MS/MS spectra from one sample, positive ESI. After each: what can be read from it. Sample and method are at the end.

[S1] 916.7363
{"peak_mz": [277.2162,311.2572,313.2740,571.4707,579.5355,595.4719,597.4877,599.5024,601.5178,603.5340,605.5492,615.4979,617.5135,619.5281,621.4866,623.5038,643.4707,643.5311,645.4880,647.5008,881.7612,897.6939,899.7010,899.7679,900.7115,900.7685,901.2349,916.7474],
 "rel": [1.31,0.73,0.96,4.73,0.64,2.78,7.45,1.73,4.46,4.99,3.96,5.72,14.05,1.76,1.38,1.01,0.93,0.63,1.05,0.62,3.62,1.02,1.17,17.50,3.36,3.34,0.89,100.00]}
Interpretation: The ion is C59H98NO6+. Likely class: Glycerolipids. Confidence 0.95. Observed at 9.8 min.
Peak assignments: 916.7474 precursor; 900.7115 C58H94NO6+ loss of CH4; 645.4880 C43H65O4+; 643.4707 C43H63O4+; 623.5038 C41H67O4+; 621.4866 C41H65O4+; 619.5281 C39H71O5+; 617.5135 C39H69O5+; 615.4979 C39H67O5+; 605.5492 C39H73O4+; 603.5340 C39H71O4+; 601.5178 C39H69O4+; 599.5024 C39H67O4+; 597.4877 C39H65O4+; 595.4719 C39H63O4+; 571.4707 C37H63O4+; 313.2740 C19H37O3+; 311.2572 C19H35O3+; 277.2162 C18H29O2+

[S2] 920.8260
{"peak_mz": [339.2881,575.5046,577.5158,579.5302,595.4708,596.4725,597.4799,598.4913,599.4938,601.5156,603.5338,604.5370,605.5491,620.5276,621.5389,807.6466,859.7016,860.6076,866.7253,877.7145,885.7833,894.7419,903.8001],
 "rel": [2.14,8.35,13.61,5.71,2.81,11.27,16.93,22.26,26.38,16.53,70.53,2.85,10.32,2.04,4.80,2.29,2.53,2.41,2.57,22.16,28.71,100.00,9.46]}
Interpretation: The ion is C57H110NO7+. This scan alone may not settle the call. Observed at 9.7 min.

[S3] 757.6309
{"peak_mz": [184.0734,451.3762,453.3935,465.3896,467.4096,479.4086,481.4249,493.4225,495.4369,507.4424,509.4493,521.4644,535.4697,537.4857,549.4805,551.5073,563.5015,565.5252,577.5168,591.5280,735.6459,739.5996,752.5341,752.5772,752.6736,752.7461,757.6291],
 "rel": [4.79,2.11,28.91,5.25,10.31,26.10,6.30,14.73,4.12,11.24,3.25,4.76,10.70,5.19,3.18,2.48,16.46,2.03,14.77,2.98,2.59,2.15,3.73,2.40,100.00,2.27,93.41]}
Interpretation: Ion formula probably C46H86NaO6+. Confidence 0.75. Observed at 9.7 min.
Peak assignments: 757.6291 precursor; 507.4424 C32H59O4+; 495.4369 C29H60NaO4+; 465.3896 C27H54NaO4+

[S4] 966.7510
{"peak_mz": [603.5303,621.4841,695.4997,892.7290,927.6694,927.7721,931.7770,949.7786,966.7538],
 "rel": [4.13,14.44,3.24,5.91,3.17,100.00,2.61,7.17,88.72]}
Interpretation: Ion formula probably C63H100NO6+. Observed at 9.8 min.

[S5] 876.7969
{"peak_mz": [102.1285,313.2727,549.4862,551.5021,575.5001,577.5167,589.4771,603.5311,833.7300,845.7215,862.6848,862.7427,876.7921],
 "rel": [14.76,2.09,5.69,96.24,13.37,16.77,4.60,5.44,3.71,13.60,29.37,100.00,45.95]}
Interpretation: Ion formula probably C55H106NO6+. Observed at 10.0 min.

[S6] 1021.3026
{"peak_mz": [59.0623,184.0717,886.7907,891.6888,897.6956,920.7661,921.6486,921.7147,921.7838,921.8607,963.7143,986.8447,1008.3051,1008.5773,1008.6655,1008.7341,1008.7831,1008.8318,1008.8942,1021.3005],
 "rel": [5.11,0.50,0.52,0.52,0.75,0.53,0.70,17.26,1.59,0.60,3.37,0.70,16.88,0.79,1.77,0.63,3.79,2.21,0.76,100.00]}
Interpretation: Likely siloxane background ion. This scan alone may not settle the call. Confidence 0.93. Observed at 9.7 min.

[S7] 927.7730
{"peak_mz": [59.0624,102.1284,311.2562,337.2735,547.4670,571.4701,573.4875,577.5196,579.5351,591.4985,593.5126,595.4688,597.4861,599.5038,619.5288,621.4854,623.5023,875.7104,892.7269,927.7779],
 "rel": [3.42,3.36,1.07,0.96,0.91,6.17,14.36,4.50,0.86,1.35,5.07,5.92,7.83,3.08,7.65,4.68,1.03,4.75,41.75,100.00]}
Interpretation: Ion formula probably C57H103N2O7+. This ion alone may not settle the call. Confidence 0.65. Observed at 9.8 min.
Peak assignments: 927.7779 precursor; 621.4854 C36H65N2O6+; 599.5038 C39H67O4+; 577.5196 C37H69O4+; 102.1284 C6H16N+

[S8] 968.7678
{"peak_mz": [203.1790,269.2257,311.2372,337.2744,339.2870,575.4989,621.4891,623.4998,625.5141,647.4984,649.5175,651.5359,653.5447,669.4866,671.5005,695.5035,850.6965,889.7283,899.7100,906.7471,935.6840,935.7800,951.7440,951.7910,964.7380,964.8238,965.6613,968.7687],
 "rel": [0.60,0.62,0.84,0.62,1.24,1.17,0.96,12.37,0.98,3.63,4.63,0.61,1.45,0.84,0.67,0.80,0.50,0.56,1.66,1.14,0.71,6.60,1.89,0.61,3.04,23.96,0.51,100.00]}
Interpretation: Ion formula probably C63H102NO6+. Observed at 10.0 min.

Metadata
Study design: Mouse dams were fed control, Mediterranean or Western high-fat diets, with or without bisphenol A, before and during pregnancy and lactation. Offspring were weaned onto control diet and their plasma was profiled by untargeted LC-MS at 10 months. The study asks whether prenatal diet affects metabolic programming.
Run type: pooled QC
Project: Metabolomics Workbench ST000670 - GNPS - Exposure to high fat diets and bisphenol
Keywords: Metabolomics Workbench, ST000670, MS analysis
